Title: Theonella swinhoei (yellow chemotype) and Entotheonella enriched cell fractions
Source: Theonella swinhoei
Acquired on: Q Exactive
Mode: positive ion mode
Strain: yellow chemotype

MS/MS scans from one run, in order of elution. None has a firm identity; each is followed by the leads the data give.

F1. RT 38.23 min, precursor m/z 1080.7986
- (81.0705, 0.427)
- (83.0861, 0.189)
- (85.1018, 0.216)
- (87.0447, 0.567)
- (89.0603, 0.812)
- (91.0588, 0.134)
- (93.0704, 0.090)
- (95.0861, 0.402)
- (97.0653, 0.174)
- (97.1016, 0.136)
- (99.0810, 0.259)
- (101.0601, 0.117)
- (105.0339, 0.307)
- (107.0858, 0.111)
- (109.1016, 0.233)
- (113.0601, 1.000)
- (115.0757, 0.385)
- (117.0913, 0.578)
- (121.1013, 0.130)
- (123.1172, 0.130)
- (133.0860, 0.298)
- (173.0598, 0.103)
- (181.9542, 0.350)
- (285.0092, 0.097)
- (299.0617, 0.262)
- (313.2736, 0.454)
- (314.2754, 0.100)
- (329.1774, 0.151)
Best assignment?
By mass alone: 97.1016 C7H13+, 89.0603 C4H9O2+, 87.0447 C4H7O2+, 85.1018 C6H13+, 83.0861 C6H11+, 81.0705 C6H9+. Often a marker: 89.0603 (polyethylene glycol unit); isomers are possible.

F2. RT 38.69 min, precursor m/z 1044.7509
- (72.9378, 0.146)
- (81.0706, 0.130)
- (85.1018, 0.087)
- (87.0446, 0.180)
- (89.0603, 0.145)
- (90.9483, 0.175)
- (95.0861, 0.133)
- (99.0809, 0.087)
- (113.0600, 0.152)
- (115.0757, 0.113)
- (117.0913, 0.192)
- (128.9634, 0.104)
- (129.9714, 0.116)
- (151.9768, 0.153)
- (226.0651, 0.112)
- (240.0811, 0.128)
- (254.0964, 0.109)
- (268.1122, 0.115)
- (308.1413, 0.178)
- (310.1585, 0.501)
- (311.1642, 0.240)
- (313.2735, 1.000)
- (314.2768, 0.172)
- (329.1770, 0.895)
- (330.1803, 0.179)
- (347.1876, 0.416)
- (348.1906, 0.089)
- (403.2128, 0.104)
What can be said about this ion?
By mass alone: 89.0603 C4H9O2+, 87.0446 C4H7O2+, 85.1018 C6H13+, 81.0706 C6H9+.

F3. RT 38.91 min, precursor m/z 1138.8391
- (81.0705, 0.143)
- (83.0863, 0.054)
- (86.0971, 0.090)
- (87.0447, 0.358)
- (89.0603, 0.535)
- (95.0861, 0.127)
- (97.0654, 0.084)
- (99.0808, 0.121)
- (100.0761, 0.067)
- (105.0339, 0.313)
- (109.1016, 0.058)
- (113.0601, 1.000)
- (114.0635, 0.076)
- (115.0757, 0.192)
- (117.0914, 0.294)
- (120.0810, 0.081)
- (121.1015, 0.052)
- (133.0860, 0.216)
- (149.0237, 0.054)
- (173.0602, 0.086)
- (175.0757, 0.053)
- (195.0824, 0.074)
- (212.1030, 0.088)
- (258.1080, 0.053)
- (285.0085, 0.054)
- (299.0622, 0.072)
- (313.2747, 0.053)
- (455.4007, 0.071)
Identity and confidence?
By mass alone: 89.0603 C4H9O2+, 87.0447 C4H7O2+, 86.0971 C5H12N+, 83.0863 C6H11+, 81.0705 C6H9+. Often a marker: 89.0603 (polyethylene glycol unit); isomers are possible.

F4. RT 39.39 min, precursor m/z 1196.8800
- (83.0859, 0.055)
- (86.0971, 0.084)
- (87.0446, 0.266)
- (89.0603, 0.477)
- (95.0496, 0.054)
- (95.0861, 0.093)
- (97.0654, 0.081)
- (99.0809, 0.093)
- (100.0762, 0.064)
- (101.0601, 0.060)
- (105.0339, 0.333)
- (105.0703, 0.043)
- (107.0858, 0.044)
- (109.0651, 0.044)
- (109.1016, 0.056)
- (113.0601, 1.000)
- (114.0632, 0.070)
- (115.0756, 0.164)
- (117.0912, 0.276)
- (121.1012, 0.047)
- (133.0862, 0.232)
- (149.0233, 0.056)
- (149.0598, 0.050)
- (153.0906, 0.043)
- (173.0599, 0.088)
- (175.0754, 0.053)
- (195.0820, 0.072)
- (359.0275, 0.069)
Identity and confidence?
By mass alone: 89.0603 C4H9O2+, 87.0446 C4H7O2+, 86.0971 C5H12N+, 83.0859 C6H11+. Often a marker: 89.0603 (polyethylene glycol unit); isomers are possible.

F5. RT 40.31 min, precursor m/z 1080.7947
- (79.0549, 0.038)
- (81.0705, 0.115) (C6H9+)
- (83.0861, 0.047) (C6H11+)
- (87.0447, 0.196) (C4H7O2+)
- (89.0603, 0.329) (C4H9O2+)
- (91.0581, 0.036)
- (95.0861, 0.077) (C7H11+)
- (97.0654, 0.056) (C6H9O+)
- (99.0810, 0.076) (C6H11O+)
- (100.0760, 0.044)
- (101.0599, 0.046) (C5H9O2+)
- (105.0340, 0.188) (C7H5O+)
- (109.1014, 0.060) (C8H13+)
- (113.0601, 0.516) (C6H9O2+)
- (114.0635, 0.039)
- (115.0755, 0.116) (C6H11O2+)
- (117.0913, 0.205) (C6H13O2+)
- (130.1593, 0.156)
- (133.0861, 0.125)
- (149.0234, 1.000)
- (150.0271, 0.051)
- (167.0341, 0.123) (C8H7O4+)
- (173.0593, 0.067)
- (195.0830, 0.040) (C14H11O+)
- (284.2946, 0.544) (C18H38NO+)
- (285.2977, 0.059)
- (359.0280, 0.036)
- (416.1482, 0.059)
What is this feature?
Ion formula probably C54H114NO19+. This spectrum alone may not be enough to confirm it.

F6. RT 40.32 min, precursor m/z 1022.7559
- (71.0863, 0.354) (C5H11+)
- (73.0292, 0.128) (C3H5O2+)
- (81.0705, 0.211) (C6H9+)
- (83.0862, 0.100) (C6H11+)
- (87.0447, 0.626) (C4H7O2+)
- (89.0603, 0.658) (C4H9O2+)
- (91.0579, 0.099)
- (95.0862, 0.167) (C7H11+)
- (97.0653, 0.180) (C6H9O+)
- (99.0810, 0.274) (C6H11O+)
- (100.0762, 0.098)
- (101.0602, 0.099) (C5H9O2+)
- (101.0966, 0.095) (C6H13O+)
- (102.1283, 0.092)
- (105.0339, 0.364) (C7H5O+)
- (109.1015, 0.086) (C8H13+)
- (113.0601, 0.798) (C6H9O2+)
- (115.0758, 0.425) (C6H11O2+)
- (116.1438, 0.086)
- (117.0914, 0.667) (C6H13O2+)
- (121.1012, 0.089) (C9H13+)
- (133.0862, 0.211)
- (149.0235, 1.000)
- (157.1223, 0.086) (C9H17O2+)
- (167.0341, 0.095) (C8H7O4+)
- (173.0596, 0.077)
- (175.1331, 0.126) (C9H19O3+)
- (299.0618, 0.084)
What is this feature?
Ion formula probably C51H108NO18+. This spectrum alone may not be enough to confirm it.

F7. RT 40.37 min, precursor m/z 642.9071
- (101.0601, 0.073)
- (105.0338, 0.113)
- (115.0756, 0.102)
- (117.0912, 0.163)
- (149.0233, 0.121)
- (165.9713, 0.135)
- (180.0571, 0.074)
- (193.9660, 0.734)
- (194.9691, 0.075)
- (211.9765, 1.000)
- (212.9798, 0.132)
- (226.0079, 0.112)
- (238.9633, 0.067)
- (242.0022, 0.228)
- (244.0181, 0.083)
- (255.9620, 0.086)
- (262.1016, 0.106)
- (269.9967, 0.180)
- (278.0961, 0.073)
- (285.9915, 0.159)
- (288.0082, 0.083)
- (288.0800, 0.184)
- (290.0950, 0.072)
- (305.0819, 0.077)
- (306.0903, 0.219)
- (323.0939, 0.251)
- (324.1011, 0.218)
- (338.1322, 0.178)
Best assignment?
No annotation.

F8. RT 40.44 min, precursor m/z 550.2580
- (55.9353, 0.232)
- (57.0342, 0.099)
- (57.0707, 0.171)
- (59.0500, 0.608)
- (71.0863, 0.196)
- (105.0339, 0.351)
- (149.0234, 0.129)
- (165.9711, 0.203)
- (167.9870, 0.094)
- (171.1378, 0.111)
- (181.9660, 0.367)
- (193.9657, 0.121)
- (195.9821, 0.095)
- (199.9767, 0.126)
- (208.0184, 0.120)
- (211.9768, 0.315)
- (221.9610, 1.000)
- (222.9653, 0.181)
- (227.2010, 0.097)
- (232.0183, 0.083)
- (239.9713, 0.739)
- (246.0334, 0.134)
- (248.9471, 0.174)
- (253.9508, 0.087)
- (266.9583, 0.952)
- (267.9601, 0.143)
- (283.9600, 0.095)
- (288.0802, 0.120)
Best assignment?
By mass alone: 71.0863 C5H11+, 59.0500 C3H7O+, 57.0707 C4H9+, 57.0342 C3H5O+.

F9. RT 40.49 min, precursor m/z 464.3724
- (56.0504, 0.202) (C3H6N+)
- (57.0707, 0.083) (C4H9+)
- (58.0660, 0.057) (C3H8N+)
- (59.0500, 0.023)
- (69.0708, 0.024)
- (71.0863, 0.105) (C5H11+)
- (74.0608, 1.000) (C3H8NO+)
- (74.0972, 0.679) (C4H12N+)
- (75.0642, 0.035)
- (75.1005, 0.027)
- (76.0764, 0.380) (C3H10NO+)
- (149.0235, 0.348)
- (150.0269, 0.023)
- (207.0647, 0.023)
Annotation?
Ion formula probably C28H50NO4+. A better scan would help confirm this.

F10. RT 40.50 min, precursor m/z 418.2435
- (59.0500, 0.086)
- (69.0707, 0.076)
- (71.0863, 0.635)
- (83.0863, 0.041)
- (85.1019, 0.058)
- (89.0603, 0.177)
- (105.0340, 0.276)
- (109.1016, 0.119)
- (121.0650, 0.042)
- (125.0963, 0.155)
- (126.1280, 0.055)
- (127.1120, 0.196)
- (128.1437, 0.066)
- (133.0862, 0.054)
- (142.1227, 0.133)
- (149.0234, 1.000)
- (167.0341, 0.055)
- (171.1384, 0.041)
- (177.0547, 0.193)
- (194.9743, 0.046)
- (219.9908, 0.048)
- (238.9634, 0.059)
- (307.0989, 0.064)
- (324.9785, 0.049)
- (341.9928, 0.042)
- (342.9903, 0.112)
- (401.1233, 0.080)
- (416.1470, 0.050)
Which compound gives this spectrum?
By mass alone: 128.1437 C8H18N+, 126.1280 C8H16N+, 89.0603 C4H9O2+, 85.1019 C6H13+, 71.0863 C5H11+, 69.0707 C5H9+, 59.0500 C3H7O+. Often a marker: 89.0603 (polyethylene glycol unit); isomers are possible.

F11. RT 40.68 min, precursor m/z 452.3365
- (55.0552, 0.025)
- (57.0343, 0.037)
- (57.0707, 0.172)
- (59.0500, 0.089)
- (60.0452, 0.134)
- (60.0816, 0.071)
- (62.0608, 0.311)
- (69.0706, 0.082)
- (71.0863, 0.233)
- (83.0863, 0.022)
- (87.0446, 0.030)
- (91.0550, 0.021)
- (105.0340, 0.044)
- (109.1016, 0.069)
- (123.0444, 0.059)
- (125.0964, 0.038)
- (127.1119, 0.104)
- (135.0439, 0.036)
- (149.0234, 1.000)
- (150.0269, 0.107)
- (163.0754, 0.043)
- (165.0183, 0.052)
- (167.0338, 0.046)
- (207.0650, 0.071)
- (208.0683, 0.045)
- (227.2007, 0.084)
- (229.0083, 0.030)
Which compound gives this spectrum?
By mass alone: 71.0863 C5H11+, 69.0706 C5H9+, 62.0608 C2H8NO+, 60.0816 C3H10N+, 60.0452 C2H6NO+, 59.0500 C3H7O+, 57.0707 C4H9+.

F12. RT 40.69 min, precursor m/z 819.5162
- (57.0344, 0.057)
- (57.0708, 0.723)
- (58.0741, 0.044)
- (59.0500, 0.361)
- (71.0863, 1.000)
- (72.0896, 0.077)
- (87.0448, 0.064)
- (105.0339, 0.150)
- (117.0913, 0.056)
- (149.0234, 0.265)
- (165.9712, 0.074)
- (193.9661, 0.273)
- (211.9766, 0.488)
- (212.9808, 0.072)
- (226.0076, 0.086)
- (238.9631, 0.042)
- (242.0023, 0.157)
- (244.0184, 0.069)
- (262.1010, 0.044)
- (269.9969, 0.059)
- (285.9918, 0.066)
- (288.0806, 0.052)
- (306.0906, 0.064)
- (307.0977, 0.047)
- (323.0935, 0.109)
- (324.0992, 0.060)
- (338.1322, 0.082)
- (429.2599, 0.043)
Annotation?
By mass alone: 87.0448 C4H7O2+, 71.0863 C5H11+, 59.0500 C3H7O+, 57.0708 C4H9+, 57.0344 C3H5O+.

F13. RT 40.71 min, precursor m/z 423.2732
- (55.0551, 0.049) (C4H7+)
- (57.0343, 0.028)
- (57.0707, 0.144) (C4H9+)
- (59.0500, 0.030)
- (69.0706, 0.089) (C5H9+)
- (71.0499, 0.022)
- (71.0863, 0.147) (C5H11+)
- (109.1015, 0.061) (C8H13+)
- (127.1119, 0.092) (C8H15O+)
- (149.0233, 1.000)
- (150.0266, 0.088)
- (165.0181, 0.024)
- (167.0340, 0.026)
- (181.0128, 0.025)
What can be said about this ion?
Likely formula C24H38O6 ([M+H]+, ion C24H39O6+). Class: Benzene and substituted derivatives.
Ranked candidates for C24H38O6 [M+H]+: bis(2-ethyl-1-hydroxyhexyl) benzene-1,4-dicarboxylate, CCCCC(CC)C(O)OC(=O)c1ccc(C(=O)OC(O)C(CC)CCCC)cc1 (0.06); bis(2-ethylhexyl) benzene-1,3-dicarboperoxoate, CCCCC(CC)COOC(=O)c1cccc(C(=O)OOCC(CC)CCCC)c1 (0.03); CCCCCCCCOOC(=O)c1ccccc1C(=O)OOCCCCCCCC (in silico) (0.03); dioctan-2-yl benzene-1,2-dicarboperoxoate, CCCCCCC(C)OOC(=O)c1ccccc1C(=O)OOC(C)CCCCCC (0.03); something else (0.85)

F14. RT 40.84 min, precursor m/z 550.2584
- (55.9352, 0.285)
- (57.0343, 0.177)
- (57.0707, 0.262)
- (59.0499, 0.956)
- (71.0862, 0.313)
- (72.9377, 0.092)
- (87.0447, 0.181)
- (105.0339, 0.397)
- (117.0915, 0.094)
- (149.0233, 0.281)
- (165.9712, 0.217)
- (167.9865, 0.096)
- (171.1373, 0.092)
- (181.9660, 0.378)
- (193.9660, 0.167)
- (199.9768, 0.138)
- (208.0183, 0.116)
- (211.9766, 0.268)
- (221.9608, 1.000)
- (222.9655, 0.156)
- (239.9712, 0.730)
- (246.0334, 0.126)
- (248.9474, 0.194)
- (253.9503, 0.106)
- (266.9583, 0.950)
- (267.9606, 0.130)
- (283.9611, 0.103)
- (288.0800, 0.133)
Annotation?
By mass alone: 87.0447 C4H7O2+, 71.0862 C5H11+, 59.0499 C3H7O+, 57.0707 C4H9+, 57.0343 C3H5O+.

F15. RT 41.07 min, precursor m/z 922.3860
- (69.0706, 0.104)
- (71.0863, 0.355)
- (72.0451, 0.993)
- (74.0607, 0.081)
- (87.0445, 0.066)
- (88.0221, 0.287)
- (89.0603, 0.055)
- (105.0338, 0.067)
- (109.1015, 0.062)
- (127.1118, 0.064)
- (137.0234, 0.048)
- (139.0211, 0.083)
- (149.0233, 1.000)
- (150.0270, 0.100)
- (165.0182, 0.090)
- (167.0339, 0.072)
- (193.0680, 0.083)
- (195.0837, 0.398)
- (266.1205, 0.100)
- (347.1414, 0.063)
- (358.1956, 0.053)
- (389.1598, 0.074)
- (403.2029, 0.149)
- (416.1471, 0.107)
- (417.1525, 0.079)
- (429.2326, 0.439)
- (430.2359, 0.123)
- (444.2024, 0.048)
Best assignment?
By mass alone: 89.0603 C4H9O2+, 87.0445 C4H7O2+, 74.0607 C3H8NO+, 72.0451 C3H6NO+, 71.0863 C5H11+, 69.0706 C5H9+.

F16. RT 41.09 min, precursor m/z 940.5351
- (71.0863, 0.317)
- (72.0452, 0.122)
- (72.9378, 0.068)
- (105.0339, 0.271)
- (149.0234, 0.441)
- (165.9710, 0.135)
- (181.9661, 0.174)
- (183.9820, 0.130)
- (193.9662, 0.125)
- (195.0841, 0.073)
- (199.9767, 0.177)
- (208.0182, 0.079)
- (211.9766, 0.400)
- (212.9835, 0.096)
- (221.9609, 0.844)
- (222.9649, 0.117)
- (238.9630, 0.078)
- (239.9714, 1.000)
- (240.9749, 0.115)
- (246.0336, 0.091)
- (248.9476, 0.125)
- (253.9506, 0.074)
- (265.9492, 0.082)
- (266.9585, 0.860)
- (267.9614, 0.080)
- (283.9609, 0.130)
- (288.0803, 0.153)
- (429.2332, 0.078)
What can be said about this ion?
By mass alone: 72.0452 C3H6NO+, 71.0863 C5H11+.

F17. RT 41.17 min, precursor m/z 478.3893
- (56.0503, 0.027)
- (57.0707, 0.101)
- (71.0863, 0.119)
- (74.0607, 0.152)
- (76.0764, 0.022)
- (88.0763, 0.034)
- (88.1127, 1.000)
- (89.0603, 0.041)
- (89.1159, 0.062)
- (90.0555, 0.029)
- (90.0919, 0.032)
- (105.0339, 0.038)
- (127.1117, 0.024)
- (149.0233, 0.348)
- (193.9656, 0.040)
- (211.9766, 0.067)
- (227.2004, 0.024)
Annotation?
By mass alone: 88.1127 C5H14N+, 74.0607 C3H8NO+, 71.0863 C5H11+, 57.0707 C4H9+.

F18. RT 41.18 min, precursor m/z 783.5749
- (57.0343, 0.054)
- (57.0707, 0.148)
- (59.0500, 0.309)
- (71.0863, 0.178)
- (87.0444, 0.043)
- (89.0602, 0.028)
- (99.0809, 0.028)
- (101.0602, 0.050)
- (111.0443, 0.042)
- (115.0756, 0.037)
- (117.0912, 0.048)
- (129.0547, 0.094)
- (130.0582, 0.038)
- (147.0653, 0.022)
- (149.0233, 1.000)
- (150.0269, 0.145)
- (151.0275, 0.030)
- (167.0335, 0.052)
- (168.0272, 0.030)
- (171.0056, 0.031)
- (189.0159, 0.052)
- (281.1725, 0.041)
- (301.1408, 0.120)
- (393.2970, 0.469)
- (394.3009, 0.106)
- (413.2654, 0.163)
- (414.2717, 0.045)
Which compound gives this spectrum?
By mass alone: 71.0863 C5H11+, 59.0500 C3H7O+, 57.0707 C4H9+, 57.0343 C3H5O+.

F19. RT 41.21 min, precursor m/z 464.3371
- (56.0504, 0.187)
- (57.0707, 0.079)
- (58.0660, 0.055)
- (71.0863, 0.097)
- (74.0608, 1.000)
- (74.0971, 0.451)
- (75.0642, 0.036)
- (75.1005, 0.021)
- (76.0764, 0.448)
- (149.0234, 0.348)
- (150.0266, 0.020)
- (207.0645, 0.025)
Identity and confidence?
Ranked ion formulas (unconfirmed): C27H46NO5+ (92% of fragment height). Top candidate: [M+H]+ of C27H45NO5. Under C27H46NO5+: main product ions: 76.0764 C3H10NO+, 74.0971 C4H12N+, 74.0608 C3H8NO+, 71.0863 C5H11+, 58.0660 C3H8N+, 57.0707 C4H9+, 56.0504 C3H6N+.
